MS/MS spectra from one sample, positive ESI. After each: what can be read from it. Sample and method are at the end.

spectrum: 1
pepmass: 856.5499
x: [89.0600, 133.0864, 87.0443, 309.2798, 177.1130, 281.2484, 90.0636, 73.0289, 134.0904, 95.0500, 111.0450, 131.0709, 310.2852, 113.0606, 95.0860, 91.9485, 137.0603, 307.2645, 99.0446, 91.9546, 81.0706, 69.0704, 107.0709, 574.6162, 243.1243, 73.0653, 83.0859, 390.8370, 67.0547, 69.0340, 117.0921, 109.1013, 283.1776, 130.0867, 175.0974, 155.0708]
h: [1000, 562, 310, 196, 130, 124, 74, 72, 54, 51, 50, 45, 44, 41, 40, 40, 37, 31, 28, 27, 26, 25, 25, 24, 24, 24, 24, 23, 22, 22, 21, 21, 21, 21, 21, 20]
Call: By mass alone: 89.0600 C4H9O2+, 87.0443 C4H7O2+, 73.0289 C3H5O2+. Often a marker: 89.0600 (polyethylene glycol unit); isomers are possible. The spectrum may be mixed. RT 2.7 min. Collision energy 27.5.

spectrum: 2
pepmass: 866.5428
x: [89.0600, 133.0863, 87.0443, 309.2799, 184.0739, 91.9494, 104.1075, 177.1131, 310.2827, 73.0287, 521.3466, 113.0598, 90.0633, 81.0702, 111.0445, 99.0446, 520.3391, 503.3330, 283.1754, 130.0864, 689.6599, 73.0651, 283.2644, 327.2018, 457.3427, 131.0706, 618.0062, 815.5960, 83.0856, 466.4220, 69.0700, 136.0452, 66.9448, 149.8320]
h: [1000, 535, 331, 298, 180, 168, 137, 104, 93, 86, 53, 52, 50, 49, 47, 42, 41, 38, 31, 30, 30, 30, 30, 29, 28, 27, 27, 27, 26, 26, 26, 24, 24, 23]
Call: By mass alone: 104.1075 C5H14NO+, 89.0600 C4H9O2+, 87.0443 C4H7O2+, 73.0287 C3H5O2+. Often a marker: 89.0600 (polyethylene glycol unit); isomers are possible. RT 2.7 min. Collision energy 27.5.

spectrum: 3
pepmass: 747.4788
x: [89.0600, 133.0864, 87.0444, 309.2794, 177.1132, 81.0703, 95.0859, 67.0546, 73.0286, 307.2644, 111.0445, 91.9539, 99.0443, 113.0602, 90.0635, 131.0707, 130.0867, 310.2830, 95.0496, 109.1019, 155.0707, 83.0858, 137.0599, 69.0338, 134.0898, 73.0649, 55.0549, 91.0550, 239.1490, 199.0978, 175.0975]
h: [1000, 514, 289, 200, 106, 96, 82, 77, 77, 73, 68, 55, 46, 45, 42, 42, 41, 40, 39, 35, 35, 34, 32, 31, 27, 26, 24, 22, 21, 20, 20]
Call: By mass alone: 95.0859 C7H11+, 89.0600 C4H9O2+, 87.0444 C4H7O2+, 81.0703 C6H9+, 73.0286 C3H5O2+, 67.0546 C5H7+. Often a marker: 89.0600 (polyethylene glycol unit); isomers are possible. The spectrum may be mixed. RT 2.8 min. Collision energy 27.5.

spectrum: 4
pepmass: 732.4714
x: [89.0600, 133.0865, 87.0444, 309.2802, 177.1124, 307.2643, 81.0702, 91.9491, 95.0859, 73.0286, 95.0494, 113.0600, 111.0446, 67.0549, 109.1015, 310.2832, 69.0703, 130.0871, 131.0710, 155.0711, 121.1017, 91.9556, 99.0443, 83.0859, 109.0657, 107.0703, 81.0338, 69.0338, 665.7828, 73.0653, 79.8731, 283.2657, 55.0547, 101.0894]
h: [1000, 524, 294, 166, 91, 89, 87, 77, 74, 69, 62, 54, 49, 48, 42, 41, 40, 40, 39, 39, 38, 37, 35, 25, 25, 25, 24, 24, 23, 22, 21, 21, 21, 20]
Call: Best ion formula, uncertain: C34H70NO15+. This spectrum alone may not be enough to confirm it. Confidence 0.54. The spectrum may be mixed. RT 2.9 min. Collision energy 27.5.
Candidates for C34H66O15 [M+NH4]+, with the chance of each: CCCCCCCCCC(=O)OCCOCCOCCOCCOCCOCCOCCOCCOCCOCCOCCOCC(=O)O: 0.25; something else: 0.75
Assigned peaks: 67.0549 C5H7+; 73.0286 C3H5O2+; 81.0702 C6H9+; 87.0444 C4H7O2+; 89.0600 C4H9O2+; 95.0494 C6H7O+; 95.0859 C7H11+; 109.1015 C8H13+; 111.0446 C6H7O2+; 113.0600 C6H9O2+; 133.0865 C6H13O3+; 177.1124 C8H17O4+; 307.2643 C20H35O2+; 309.2802 C20H37O2+

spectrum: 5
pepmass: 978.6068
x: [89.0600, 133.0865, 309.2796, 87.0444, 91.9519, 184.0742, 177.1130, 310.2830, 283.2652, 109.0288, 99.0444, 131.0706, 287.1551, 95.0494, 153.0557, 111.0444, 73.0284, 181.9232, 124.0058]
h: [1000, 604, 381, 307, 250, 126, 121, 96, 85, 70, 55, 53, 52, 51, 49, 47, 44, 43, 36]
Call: By mass alone: 89.0600 C4H9O2+, 87.0444 C4H7O2+. Often a marker: 89.0600 (polyethylene glycol unit); isomers are possible. The spectrum may be mixed. RT 2.9 min. Collision energy 27.5.

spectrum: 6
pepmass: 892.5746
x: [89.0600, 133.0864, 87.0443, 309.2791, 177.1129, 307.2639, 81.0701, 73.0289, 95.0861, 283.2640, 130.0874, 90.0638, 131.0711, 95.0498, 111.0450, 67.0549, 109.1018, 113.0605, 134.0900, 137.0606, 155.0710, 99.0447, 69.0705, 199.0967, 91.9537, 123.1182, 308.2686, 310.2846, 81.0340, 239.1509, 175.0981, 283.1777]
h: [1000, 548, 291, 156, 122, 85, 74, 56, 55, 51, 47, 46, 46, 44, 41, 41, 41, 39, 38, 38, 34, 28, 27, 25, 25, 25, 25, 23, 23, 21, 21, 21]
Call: By mass alone: 95.0861 C7H11+, 89.0600 C4H9O2+, 87.0443 C4H7O2+, 81.0701 C6H9+, 73.0289 C3H5O2+. Often a marker: 89.0600 (polyethylene glycol unit); isomers are possible. The spectrum may be mixed. RT 2.9 min. Collision energy 27.5.

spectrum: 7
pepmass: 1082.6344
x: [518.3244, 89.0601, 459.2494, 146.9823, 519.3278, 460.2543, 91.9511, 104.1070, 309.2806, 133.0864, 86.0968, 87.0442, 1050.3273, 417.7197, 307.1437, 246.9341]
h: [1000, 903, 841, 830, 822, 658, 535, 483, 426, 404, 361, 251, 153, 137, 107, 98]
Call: By mass alone: 104.1070 C5H14NO+, 89.0601 C4H9O2+, 87.0442 C4H7O2+, 86.0968 C5H12N+. Often a marker: 104.1070 (choline), 89.0601 (polyethylene glycol unit), 86.0968 (leucine or isoleucine immonium); isomers are possible. RT 2.9 min. Collision energy 27.5.

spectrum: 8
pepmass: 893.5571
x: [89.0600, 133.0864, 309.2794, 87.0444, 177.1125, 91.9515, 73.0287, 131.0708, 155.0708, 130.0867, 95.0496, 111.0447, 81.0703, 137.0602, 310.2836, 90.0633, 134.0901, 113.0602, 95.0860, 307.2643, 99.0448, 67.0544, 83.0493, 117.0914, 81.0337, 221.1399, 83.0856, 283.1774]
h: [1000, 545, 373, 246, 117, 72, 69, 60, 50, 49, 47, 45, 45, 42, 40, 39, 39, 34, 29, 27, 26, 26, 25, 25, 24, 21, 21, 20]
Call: By mass alone: 89.0600 C4H9O2+, 87.0444 C4H7O2+, 73.0287 C3H5O2+. Often a marker: 89.0600 (polyethylene glycol unit); isomers are possible. The spectrum may be mixed. RT 2.9 min. Collision energy 27.5.

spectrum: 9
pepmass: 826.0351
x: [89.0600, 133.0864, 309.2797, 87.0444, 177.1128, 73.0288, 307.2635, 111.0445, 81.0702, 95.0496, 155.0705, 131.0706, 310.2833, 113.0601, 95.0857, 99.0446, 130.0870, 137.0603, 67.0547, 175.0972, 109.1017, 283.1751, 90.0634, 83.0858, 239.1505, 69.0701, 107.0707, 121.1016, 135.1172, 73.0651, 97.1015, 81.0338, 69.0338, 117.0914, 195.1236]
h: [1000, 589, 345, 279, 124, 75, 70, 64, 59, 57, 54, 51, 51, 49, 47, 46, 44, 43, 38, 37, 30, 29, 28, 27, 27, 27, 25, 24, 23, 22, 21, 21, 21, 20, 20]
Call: By mass alone: 89.0600 C4H9O2+, 87.0444 C4H7O2+, 81.0702 C6H9+, 73.0288 C3H5O2+. Often a marker: 89.0600 (polyethylene glycol unit); isomers are possible. The spectrum may be mixed. RT 3.0 min. Collision energy 27.5.

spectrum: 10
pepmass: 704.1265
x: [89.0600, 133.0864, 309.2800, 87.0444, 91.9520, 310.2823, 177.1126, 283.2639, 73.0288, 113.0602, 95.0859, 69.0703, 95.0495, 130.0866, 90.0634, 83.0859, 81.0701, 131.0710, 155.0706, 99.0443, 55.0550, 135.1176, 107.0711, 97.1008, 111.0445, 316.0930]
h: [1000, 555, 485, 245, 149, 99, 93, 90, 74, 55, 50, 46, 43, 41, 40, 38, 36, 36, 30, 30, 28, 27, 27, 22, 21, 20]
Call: By mass alone: 89.0600 C4H9O2+, 87.0444 C4H7O2+, 73.0288 C3H5O2+. Often a marker: 89.0600 (polyethylene glycol unit); isomers are possible. The spectrum may be mixed. RT 3.2 min. Collision energy 27.5.

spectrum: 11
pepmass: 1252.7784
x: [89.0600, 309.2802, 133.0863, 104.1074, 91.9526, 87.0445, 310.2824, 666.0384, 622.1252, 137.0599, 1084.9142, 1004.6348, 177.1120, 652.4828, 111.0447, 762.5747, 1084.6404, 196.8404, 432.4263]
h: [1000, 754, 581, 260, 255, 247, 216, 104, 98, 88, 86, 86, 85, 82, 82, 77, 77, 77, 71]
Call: By mass alone: 104.1074 C5H14NO+, 89.0600 C4H9O2+, 87.0445 C4H7O2+. Often a marker: 104.1074 (choline), 89.0600 (polyethylene glycol unit); isomers are possible. RT 3.2 min. Collision energy 27.5.

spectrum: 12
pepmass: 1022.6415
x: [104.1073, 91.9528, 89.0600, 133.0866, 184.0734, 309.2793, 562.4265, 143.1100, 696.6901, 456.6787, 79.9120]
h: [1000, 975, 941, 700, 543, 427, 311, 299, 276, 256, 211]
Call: By mass alone: 104.1073 C5H14NO+, 89.0600 C4H9O2+. Often a marker: 104.1073 (choline), 89.0600 (polyethylene glycol unit); isomers are possible. RT 3.2 min. Collision energy 27.5.

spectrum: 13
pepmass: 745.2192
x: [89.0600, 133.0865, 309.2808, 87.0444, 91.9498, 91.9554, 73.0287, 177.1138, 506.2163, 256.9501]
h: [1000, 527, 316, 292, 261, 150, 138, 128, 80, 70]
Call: By mass alone: 89.0600 C4H9O2+, 87.0444 C4H7O2+, 73.0287 C3H5O2+. Often a marker: 89.0600 (polyethylene glycol unit); isomers are possible. RT 3.2 min. Collision energy 27.5.

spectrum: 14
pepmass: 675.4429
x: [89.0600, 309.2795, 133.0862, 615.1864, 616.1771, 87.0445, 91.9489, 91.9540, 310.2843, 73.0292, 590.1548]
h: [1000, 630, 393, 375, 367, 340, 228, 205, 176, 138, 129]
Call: By mass alone: 89.0600 C4H9O2+, 87.0445 C4H7O2+, 73.0292 C3H5O2+. Often a marker: 89.0600 (polyethylene glycol unit); isomers are possible. The spectrum may be mixed. RT 3.7 min. Collision energy 27.5.

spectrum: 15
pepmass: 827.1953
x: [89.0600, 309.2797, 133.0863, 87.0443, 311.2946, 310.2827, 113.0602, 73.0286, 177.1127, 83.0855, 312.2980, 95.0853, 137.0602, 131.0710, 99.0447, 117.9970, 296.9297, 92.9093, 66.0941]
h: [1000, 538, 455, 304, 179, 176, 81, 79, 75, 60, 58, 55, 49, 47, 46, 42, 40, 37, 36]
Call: By mass alone: 89.0600 C4H9O2+, 87.0443 C4H7O2+, 83.0855 C6H11+, 73.0286 C3H5O2+. Often a marker: 89.0600 (polyethylene glycol unit); isomers are possible. The spectrum may be mixed. RT 3.9 min. Collision energy 27.5.

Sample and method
Organism: Mus musculus
MS platform: Thermo Q Exactive Orbitrap
Study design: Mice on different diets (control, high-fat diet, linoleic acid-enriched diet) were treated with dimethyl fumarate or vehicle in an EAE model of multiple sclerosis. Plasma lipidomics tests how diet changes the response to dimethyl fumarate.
Sample: treatment: vehicle; material: blood plasma; medium: high-fat diet; chromatography: Reversed phase; Thermo Acclaim C30 (150 x 2.1mm,3um); sample source: Plasma
Study: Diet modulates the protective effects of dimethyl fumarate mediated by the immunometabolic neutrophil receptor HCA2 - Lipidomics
